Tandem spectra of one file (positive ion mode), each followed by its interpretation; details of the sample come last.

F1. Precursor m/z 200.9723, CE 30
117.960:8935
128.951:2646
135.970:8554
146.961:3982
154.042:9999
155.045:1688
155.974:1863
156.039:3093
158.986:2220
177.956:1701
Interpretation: Likely inorganic or metal-containing ion. Confidence 0.80. The spectrum may be mixed. Retention time: 13.1 min.

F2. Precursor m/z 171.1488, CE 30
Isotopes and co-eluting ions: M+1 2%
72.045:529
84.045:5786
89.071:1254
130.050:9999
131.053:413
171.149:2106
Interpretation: Ion formula probably C9H19N2O+. Much of the strong signal is not assigned to this ion. Retention time: 13.1 min.

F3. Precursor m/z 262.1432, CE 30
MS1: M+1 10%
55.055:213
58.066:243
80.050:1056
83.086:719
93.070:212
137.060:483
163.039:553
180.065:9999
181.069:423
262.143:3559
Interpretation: Ion formula probably C15H20NO3+. Class: Benzene and substituted derivatives. Confidence 0.87. Retention time: 13.1 min.
Annotated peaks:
  262.143 C15H20NO3+ (precursor)
  180.065 C9H10NO3+ (C6H10 lost)
  163.039 C9H7O3+ (C6H13N lost)
  137.060 C8H9O2+
  83.086 C6H11+
  80.050 C5H6N+

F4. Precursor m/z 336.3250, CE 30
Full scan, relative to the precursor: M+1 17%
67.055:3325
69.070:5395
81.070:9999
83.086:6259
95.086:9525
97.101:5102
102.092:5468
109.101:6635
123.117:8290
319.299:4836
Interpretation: The ion is C22H42NO+. Confidence 0.97. Retention time: 13.1 min.
Annotated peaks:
  123.117 C9H15+
  109.101 C8H13+
  102.092 C5H12NO+
  97.101 C7H13+
  95.086 C7H11+
  83.086 C6H11+
  81.070 C6H9+
  69.070 C5H9+
  67.055 C5H7+

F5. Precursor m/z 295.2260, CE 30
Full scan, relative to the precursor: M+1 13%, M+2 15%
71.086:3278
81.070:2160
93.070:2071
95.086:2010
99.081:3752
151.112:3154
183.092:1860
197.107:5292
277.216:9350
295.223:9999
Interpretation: Losses from the precursor: H2O to 277.216. Fragments with one fitting formula: 151.112 C10H15O+, 99.081 C6H11O+, 95.086 C7H11+, 93.070 C7H9+, 81.070 C6H9+, 71.086 C5H11+. No confident formula. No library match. Retention time: 13.1 min.

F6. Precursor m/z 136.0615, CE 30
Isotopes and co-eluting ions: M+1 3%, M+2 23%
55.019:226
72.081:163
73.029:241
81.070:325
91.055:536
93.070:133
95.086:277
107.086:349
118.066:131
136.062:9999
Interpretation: Ion formula probably C5H6N5+. Retention time: 13.2 min.

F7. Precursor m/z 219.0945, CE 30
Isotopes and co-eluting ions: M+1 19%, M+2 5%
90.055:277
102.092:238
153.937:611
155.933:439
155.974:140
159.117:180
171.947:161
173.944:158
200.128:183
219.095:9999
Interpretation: Fragments with one fitting formula: 159.117 C12H15+, 90.055 C3H8NO2+. No confident formula. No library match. Retention time: 13.0 min.

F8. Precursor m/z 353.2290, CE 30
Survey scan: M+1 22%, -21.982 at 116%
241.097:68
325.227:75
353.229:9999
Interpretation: The ion is C18H34NaO5+. Another ion of the same compound would help confirm this. Retention time: 13.1 min.

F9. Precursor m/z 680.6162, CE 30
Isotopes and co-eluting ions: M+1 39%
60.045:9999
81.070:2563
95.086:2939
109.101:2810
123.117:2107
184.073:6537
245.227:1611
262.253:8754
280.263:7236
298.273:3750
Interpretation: Fragments with one fitting formula: 123.117 C9H15+, 109.101 C8H13+, 95.086 C7H11+, 81.070 C6H9+. No confident formula. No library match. Retention time: 13.1 min.

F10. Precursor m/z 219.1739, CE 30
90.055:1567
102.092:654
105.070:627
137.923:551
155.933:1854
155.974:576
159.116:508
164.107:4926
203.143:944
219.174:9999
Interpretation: Ion formula probably C15H23O+. Retention time: 13.1 min.

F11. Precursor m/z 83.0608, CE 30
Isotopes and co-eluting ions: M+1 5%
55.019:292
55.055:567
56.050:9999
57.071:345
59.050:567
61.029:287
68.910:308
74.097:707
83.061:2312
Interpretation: Losses from the precursor: HCN to 56.050. No confident formula. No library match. Retention time: 13.1 min.

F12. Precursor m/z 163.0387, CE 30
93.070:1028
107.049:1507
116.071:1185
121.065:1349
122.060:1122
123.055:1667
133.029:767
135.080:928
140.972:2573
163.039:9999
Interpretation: Fragments with one fitting formula: 116.071 C5H10NO2+, 107.049 C7H7O+. No confident formula. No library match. The spectrum may be mixed. Retention time: 13.0 min.

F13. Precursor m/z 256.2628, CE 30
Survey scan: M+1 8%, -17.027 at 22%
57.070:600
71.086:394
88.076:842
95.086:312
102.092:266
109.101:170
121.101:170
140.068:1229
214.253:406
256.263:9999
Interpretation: Likely formula C16H33NO ([M+H]+, ion C16H34NO+). Confidence 1.00. Retention time: 13.0 min.
Annotated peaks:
  256.263 C16H34NO+ (precursor)
  214.253 C14H32N+ (C2H2O lost)
  121.101 C9H13+
  109.101 C8H13+
  102.092 C5H12NO+
  95.086 C7H11+
  88.076 C4H10NO+
  71.086 C5H11+
  57.070 C4H9+
Possible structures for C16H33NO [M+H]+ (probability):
  Palmitamide, CCCCCCCCCCCCCCCC(N)=O 30%
  N-tetradecylacetamide, CCCCCCCCCCCCCCNC(C)=O 9%
  N-(12-methyltridecyl)acetamide, CC(=O)NCCCCCCCCCCCC(C)C 6%
  not listed 55%

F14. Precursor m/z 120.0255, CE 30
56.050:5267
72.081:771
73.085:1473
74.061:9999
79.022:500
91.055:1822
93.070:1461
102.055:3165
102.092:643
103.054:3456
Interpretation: No confident formula. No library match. The spectrum may be mixed. Retention time: 13.2 min.

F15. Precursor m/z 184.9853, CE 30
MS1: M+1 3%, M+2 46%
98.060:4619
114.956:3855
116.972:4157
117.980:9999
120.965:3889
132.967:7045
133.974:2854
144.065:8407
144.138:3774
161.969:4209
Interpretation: Likely inorganic or metal-containing ion. Confidence 0.80. Retention time: 13.0 min.

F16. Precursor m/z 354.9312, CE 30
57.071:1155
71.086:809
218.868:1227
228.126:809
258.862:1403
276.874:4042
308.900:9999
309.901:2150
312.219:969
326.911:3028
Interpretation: Likely inorganic or metal-containing ion. Confidence 0.80. Retention time: 13.1 min.

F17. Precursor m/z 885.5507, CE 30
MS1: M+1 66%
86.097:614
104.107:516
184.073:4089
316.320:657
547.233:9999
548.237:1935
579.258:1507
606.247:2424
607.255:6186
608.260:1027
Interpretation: Fragments with one fitting formula: 104.107 C5H14NO+, 86.097 C5H12N+. No confident formula. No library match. Retention time: 13.0 min.

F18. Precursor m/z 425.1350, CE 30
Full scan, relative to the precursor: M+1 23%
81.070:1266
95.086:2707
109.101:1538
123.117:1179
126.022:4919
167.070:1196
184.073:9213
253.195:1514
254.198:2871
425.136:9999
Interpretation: Fragments with one fitting formula: 123.117 C9H15+, 109.101 C8H13+, 95.086 C7H11+, 81.070 C6H9+. No confident formula. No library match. Retention time: 13.0 min.

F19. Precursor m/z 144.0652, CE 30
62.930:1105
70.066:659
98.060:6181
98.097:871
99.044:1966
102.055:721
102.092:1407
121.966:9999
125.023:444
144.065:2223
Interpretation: The ion is C6H10NO3+. The spectrum may be mixed. Retention time: 13.2 min.

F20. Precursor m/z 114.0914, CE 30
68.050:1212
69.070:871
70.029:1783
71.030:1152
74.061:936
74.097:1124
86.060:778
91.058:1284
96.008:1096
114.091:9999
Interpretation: Likely formula C6H11NO ([M+H]+, ion C6H12NO+). Confidence 0.76. The spectrum may be mixed. Retention time: 13.2 min.
Annotated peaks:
  114.091 C6H12NO+ (precursor)
  86.060 C4H8NO+ (C2H4 lost)
  74.061 C3H8NO+ (C3H4 lost)
  70.029 C3H4NO+ (C3H8 lost)
  69.070 C5H9+ (CH3NO lost)
  68.050 C4H6N+ (C2H6O lost)
Possible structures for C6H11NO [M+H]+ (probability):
  Caprolactam, OC1=NCCCCC1 22%
  2-hydroxyhexanenitrile, CCCCC(O)C#N 4%
  not listed 74%

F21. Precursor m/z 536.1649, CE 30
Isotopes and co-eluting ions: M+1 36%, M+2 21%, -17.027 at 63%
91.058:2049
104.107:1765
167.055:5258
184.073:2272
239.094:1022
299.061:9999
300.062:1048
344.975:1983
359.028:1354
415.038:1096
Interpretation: Likely siloxane background ion. Confidence 0.95. Retention time: 13.1 min.

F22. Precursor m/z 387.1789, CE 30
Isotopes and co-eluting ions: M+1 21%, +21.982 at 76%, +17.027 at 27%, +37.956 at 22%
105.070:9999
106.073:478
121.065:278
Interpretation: Tentatively Cc1ccc(C2OC3COC(c4ccc(C)cc4)OC3C(C(O)CO)O2)cc1 (C22H26O6, [M+H]+). Confidence 0.51. Retention time: 13.0 min.
Annotated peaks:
  105.070 C8H9+
Possible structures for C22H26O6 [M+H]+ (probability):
  Cc1ccc(C2OC3COC(c4ccc(C)cc4)OC3C(C(O)CO)O2)cc1 51%
  Cc1ccc(C2OCC(C3OC(c4ccc(C)cc4)OC3C(O)CO)O2)cc1 5%
  Cc1ccc(C2OCC(C(O)C(O)C3COC(c4ccc(C)cc4)O3)O2)cc1 4%
  not listed 40%

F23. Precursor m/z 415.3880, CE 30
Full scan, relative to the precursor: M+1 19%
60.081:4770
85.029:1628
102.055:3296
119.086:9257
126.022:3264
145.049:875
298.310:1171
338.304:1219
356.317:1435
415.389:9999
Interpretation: Losses from the precursor: C3H9N to 356.317. Fragments with one fitting formula: 119.086 C9H11+, 102.055 C4H8NO2+, 85.029 C4H5O2+, 60.081 C3H10N+. Ranked ion formulas (unconfirmed): C24H51N2O3+, score 0.41. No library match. Retention time: 13.2 min.

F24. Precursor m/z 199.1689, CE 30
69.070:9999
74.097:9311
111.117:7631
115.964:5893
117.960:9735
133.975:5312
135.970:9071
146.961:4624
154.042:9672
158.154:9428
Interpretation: Likely formula C12H22O2 ([M+H]+, ion C12H23O2+). Much of the strong signal is not assigned to this ion. The spectrum may be mixed. Retention time: 13.0 min.

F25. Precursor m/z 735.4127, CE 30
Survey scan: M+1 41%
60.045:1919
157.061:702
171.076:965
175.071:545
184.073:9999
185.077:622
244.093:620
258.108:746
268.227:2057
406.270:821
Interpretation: Fragments with one fitting formula: 157.061 C6H9N2O3+, 60.045 C2H6NO+. No confident formula. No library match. Retention time: 13.1 min.

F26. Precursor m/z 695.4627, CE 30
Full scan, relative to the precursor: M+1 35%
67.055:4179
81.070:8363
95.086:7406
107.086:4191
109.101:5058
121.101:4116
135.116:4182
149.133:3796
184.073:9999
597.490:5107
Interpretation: Losses from the precursor: H3PO4 to 597.490. Ranked ion formulas (unconfirmed): C39H68O8P+, score 0.81; C41H63N2O7+, score 0.13. The first would be C39H67O8P as [M+H]+. Under C39H68O8P+: assigned ions: 597.490 C39H65O4+, 149.133 C11H17+, 135.116 C10H15+, 121.101 C9H13+, 109.101 C8H13+, 107.086 C8H11+, 95.086 C7H11+, 81.070 C6H9+, 67.055 C5H7+. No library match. Retention time: 13.1 min.

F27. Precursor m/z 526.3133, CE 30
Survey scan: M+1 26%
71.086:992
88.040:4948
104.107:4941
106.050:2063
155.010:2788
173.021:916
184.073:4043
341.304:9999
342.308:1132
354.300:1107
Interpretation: The ion is C24H49NO9P+. Class: Glycerophospholipids. Confidence 1.00. Retention time: 13.0 min.
Annotated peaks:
  184.073 C5H15NO4P+
  173.021 C3H10O6P+
  155.010 C3H8O5P+
  106.050 C3H8NO3+
  104.107 C5H14NO+
  88.040 C3H6NO2+
  71.086 C5H11+

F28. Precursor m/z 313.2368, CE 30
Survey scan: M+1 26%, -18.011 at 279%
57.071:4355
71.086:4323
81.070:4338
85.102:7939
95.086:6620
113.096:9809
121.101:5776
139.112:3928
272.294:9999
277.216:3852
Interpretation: Ion formula probably C18H33O4+. Confidence 0.86. Retention time: 13.1 min.
Annotated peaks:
  277.216 C18H29O2+ (2 H2O lost)
  139.112 C9H15O+
  121.101 C9H13+
  113.096 C7H13O+
  95.086 C7H11+
  85.102 C6H13+
  81.070 C6H9+
  71.086 C5H11+
  57.071 C4H9+

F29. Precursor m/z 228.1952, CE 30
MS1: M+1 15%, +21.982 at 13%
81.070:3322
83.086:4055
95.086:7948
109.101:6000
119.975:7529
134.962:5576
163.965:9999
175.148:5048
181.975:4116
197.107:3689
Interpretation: The ion is C13H26NO2+. Retention time: 13.0 min.

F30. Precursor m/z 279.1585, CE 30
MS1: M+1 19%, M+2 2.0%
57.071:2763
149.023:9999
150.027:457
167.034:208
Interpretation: Tentatively Dibutyl phthalate, CCCCOC(=O)c1ccccc1C(=O)OCCCC or a related isomer (C16H22O4, [M+H]+). Class: Benzene and substituted derivatives. Confidence 0.55. Retention time: 13.1 min.
Annotated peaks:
  149.023 C8H5O3+
  57.071 C4H9+
Possible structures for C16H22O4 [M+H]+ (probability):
  Dibutyl phthalate, CCCCOC(=O)c1ccccc1C(=O)OCCCC 55%
  Diisobutyl phthalate, CC(C)COC(=O)c1ccccc1C(=O)OCC(C)C 11%
  not listed 34%

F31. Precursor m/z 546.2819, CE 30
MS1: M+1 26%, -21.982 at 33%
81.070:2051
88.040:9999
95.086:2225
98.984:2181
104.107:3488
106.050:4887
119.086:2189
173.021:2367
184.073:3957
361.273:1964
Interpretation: A weak lead: LPS 20:4, C26H44NO9P, [M+H]+. Confidence 0.60. Retention time: 13.1 min.
Annotated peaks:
  361.273 C23H37O3+
  184.073 C5H15NO4P+
  173.021 C3H10O6P+
  119.086 C9H11+
  106.050 C3H8NO3+
  104.107 C5H14NO+
  98.984 H4O4P+
  95.086 C7H11+
  88.040 C3H6NO2+
  81.070 C6H9+

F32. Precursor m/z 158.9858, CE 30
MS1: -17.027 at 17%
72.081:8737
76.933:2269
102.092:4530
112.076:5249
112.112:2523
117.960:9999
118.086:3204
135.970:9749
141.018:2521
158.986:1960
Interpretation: No confident formula. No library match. Retention time: 13.0 min.

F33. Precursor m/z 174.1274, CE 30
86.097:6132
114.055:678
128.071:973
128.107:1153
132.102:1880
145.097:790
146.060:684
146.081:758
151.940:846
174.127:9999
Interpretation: Ion formula probably C12H16N+. The spectrum may be mixed. Retention time: 13.0 min.

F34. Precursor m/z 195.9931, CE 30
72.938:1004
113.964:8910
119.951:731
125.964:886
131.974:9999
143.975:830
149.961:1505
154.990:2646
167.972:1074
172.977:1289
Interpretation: Likely inorganic or metal-containing ion. Confidence 0.80. Retention time: 13.1 min.

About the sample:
Organism: Mus musculus
MS platform: Thermo Q Exactive Orbitrap
Time: day 21 after surgery
Treatment: sham surgery
Material: kidney
Method: positive mode
Strain: C57BL/6
Study: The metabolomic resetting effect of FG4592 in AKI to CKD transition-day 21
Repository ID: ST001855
